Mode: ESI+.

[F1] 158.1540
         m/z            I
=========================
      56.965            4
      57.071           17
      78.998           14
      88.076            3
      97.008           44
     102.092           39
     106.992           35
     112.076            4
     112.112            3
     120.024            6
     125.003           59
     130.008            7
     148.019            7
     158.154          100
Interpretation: C9H20NO+; most likely C9H19NO as [M+H]+. No structure assigned. tR 4.7 min.

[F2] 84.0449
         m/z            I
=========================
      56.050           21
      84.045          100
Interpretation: C4H6NO+; most likely C4H5NO as [M+H]+. No structure assigned. This scan alone may not settle the call. Confidence 0.70. tR 4.7 min.
Assigned peaks: 56.050: C3H6N+; 84.045: C4H6NO+ precursor

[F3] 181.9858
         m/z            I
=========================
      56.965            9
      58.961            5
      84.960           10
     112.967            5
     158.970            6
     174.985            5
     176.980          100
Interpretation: Reads as inorganic or metal-containing ion. Confidence 0.80. tR 4.8 min.

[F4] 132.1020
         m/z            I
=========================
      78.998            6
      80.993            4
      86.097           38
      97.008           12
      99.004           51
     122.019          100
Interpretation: Ion formula C6H14NO2+; adduct and structure open. Much of the strong signal is not assigned to this ion. tR 4.8 min.

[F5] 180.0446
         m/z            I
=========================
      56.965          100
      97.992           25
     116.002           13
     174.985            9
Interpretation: Reads as calcium adduct ion (CaC6H10N3O+). Confidence 0.59. tR 4.8 min.

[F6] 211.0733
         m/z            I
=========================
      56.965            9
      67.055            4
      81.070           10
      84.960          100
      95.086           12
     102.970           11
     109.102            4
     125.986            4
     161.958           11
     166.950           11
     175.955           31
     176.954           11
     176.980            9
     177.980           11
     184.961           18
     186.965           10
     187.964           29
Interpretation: Reads as inorganic or metal-containing ion. Confidence 0.80. tR 4.8 min.

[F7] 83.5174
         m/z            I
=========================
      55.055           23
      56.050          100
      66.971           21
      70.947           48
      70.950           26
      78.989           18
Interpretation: No confident match or formula. tR 4.8 min.

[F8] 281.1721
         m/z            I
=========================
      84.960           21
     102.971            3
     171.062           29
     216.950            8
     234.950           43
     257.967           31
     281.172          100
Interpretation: Reads as inorganic or metal-containing ion. Confidence 0.80. tR 4.9 min.

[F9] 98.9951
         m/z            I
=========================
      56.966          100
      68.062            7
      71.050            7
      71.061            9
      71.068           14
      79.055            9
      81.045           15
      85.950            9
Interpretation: Reads as inorganic or metal-containing ion. This scan alone may not settle the call. Confidence 0.78. tR 4.9 min.

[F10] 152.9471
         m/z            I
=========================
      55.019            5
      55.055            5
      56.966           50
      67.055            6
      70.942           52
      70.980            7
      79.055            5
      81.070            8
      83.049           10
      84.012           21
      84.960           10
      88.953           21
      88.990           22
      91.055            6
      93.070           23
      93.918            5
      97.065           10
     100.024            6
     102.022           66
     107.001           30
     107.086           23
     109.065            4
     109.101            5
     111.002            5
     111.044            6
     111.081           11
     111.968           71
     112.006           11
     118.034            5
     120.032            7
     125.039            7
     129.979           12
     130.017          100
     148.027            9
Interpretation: No annotation. tR 4.9 min.

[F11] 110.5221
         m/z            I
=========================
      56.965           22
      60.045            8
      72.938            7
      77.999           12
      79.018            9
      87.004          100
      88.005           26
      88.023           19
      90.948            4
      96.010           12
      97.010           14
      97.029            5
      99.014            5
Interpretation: No annotation. tR 4.9 min.

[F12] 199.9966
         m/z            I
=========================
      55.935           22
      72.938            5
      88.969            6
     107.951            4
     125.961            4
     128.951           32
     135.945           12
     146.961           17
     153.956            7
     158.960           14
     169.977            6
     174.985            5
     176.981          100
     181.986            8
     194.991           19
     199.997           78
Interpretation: Reads as inorganic or metal-containing ion. Confidence 0.80. tR 4.9 min.

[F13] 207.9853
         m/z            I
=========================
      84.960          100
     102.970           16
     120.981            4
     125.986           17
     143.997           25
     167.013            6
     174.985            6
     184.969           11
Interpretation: Reads as inorganic or metal-containing ion. Confidence 0.80. tR 4.9 min.

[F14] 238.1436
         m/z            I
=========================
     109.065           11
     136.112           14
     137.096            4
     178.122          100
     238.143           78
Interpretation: C13H20NO3+; most likely C13H19NO3 as [M+H]+. No structure assigned. Class: Azoles. Confidence 0.88. tR 4.9 min.
Assigned peaks: 109.065: C7H9O+; 136.112: C9H14N+; 137.096: C9H13O+; 178.122: C11H16NO+; 238.143: C13H20NO3+ precursor

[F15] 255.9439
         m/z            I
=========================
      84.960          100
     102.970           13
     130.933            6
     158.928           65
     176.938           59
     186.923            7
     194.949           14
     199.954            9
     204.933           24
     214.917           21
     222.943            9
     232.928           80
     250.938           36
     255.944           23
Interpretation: Reads as inorganic or metal-containing ion. Confidence 0.80. tR 4.9 min.

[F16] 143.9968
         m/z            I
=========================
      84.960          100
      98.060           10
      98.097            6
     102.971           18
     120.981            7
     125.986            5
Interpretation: Reads as calcium adduct ion (CaC4H5N2Na+). Confidence 0.80. tR 5.0 min.

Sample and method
Acquired on: Q Exactive Plus
Study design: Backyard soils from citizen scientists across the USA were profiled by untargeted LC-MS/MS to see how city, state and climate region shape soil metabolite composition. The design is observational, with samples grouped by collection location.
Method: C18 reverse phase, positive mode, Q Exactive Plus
Material: backyard soil
Setting: city: Oak Ridge
Extract: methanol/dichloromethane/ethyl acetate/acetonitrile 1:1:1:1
State: TN
Study: Universtiy of Oklahoma USA soils 2019
Accession: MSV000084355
